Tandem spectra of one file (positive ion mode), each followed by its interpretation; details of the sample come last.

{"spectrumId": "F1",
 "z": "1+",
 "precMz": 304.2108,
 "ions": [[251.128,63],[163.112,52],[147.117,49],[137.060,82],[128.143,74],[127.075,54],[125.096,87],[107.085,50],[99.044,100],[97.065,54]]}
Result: Tentatively the lipid CAR 8:0;O (C15H29NO5, [M+H]+). This scan alone may not settle the call. Observed at 124 s.

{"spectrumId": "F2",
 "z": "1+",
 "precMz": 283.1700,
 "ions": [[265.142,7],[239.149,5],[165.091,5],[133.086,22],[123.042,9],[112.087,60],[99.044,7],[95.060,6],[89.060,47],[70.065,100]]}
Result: Fragments with one fitting formula: 133.086 C6H13O3+, 112.087 C5H10N3+, 99.044 C5H7O2+, 89.060 C4H9O2+, 70.065 C4H8N+. Often a marker: 133.086 (polyethylene glycol unit), 89.060 (polyethylene glycol unit), 70.065 (proline immonium); isomers are possible. Observed at 125 s.

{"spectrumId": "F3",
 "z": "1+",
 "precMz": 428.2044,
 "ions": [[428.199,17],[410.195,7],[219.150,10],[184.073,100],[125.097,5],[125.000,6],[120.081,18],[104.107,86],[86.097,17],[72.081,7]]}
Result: Probably LPC 9:1;O2, C17H34NO9P, as [M+H]+. Observed at 118 s.

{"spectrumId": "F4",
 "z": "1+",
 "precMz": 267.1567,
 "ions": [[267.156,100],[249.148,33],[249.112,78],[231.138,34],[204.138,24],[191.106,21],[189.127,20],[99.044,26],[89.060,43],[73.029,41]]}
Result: C13H24NaO4+; most likely C13H24O4 as [M+Na]+. No structure assigned. This scan alone may not settle the call. Observed at 122 s.

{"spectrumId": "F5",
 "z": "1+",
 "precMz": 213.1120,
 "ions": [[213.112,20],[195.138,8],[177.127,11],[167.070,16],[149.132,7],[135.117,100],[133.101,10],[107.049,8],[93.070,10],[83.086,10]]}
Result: Neutral losses: C2H6O to 167.070. C11H17O4+; most likely C11H16O4 as [M+H]+. No structure assigned. Observed at 118 s.
Candidates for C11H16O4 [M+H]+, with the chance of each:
- 4-(3-hydroxypropyl)-2,6-dimethoxyphenol, COc1cc(CCCO)cc(OC)c1O 15%
- none of these 85%

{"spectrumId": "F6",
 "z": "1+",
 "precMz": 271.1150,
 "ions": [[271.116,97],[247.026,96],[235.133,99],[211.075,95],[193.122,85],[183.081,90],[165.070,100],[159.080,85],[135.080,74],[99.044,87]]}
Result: Ion formula C11H20NaO6+; adduct and structure open. Another ion of the same compound would help confirm this. Observed at 119 s.

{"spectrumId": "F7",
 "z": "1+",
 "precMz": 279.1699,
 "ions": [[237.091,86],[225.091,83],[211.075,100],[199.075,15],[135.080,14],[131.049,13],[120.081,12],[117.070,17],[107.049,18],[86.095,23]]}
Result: Ion formula C15H23N2O3+; adduct and structure open. This scan alone may not settle the call. Much of the strong signal is not assigned to this ion. Observed at 120 s.

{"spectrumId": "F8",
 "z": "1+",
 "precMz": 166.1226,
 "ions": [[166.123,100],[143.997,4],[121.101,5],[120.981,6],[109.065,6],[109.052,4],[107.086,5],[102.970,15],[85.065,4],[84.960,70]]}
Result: Ion formula C10H16NO+; adduct and structure open. Observed at 119 s.

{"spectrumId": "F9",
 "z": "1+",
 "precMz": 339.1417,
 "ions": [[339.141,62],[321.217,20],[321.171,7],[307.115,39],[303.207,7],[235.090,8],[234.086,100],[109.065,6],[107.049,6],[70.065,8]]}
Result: Tentative composition C15H24NaO7+. Observed at 125 s.

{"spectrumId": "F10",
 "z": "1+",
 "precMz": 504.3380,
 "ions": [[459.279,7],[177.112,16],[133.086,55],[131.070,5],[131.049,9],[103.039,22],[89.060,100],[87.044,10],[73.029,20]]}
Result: [M+NH4]+ of C22H46O11; best candidate, uncertain: CCOCCOCCOCCOCCOCCOCCOCCOCCOCCOCCO. Class: Organooxygen compounds. Observed at 119 s.
Candidates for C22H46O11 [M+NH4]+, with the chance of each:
- CCOCCOCCOCCOCCOCCOCCOCCOCCOCCOCCO 60%
- OCCOCCOCCOCCOCCCCOCCOCCOCCOCCOCCO 3%
- none of these 37%

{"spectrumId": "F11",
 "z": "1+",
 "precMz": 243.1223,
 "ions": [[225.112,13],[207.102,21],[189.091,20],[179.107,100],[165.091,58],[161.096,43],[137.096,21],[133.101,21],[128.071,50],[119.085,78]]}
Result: Neutral losses: H2O to 225.112, 2 H2O to 207.102, 3 H2O to 189.091, CH2O2 + H2O to 179.107. C12H19O5+; most likely C12H18O5 as [M+H]+. No structure assigned. Observed at 120 s.

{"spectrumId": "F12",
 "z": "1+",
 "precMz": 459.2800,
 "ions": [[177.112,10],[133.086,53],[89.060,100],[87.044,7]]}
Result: [M+H]+ of C20H42O11; best candidate, uncertain: decaethylene glycol, OCCOCCOCCOCCOCCOCCOCCOCCOCCOCCO. Class: Organooxygen compounds. Observed at 118 s.
Candidates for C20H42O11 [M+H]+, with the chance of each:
- decaethylene glycol, OCCOCCOCCOCCOCCOCCOCCOCCOCCOCCO 67%
- none of these 33%

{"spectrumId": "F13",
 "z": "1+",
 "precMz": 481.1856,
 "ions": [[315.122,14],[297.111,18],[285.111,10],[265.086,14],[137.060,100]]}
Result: Tentative composition C27H29O8+. Observed at 117 s.

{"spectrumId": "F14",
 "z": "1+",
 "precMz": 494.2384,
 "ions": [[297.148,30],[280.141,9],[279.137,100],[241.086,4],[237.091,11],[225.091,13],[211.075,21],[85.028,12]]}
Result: C25H36NO9+; most likely C25H32O9 as [M+NH4]+. No structure assigned. Much of the strong signal is not assigned to this ion. Observed at 122 s.

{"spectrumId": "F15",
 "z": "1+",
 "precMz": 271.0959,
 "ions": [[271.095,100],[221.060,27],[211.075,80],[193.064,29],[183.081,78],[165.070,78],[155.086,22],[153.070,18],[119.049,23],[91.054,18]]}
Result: Neutral losses: C2H4O2 to 211.075. [M+H]+ of C16H14O4; a weak lead is COc1cc(C=Cc2ccc(O)c(C=O)c2)ccc1O or something close to it. Class: Stilbenes. Observed at 117 s.
Candidates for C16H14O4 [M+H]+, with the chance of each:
- COc1cc(C=Cc2ccc(O)c(C=O)c2)ccc1O 12%
- COc1cc(C=Cc2ccc(O)cc2)cc(C=O)c1O (in silico) 5%
- none of these 83%

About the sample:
Source given for the study: environmental samples
Instrument: Q Exactive
Preparation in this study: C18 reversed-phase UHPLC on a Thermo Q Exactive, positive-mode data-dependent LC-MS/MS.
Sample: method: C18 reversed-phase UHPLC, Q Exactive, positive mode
Dataset: EMP 500 Metabolomics
Tags: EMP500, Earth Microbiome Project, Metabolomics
